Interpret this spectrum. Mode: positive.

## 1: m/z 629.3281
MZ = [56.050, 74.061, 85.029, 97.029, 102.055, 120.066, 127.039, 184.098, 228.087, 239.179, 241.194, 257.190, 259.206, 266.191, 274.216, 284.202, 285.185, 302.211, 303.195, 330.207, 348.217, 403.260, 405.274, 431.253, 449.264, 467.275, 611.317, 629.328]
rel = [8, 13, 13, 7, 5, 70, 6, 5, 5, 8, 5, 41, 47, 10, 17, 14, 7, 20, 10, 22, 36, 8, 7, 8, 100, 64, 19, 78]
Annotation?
Neutral losses: H2O to 611.317, C6H10O5 to 467.275, C6H12O6 to 449.264. Small ions: 120.066 C4H10NO3+, 102.055 C4H8NO2+, 85.029 C4H5O2+, 74.061 C3H8NO+, 56.050 C3H6N+. Ranked ion formulas (unconfirmed): C30H49N2O12+, score 0.24. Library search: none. Elutes at 268 s.

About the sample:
Organism or sample type: Wisteria frutescens
Instrument: Orbitrap Fusion
Setting: botanical garden, adult live plants
Dataset: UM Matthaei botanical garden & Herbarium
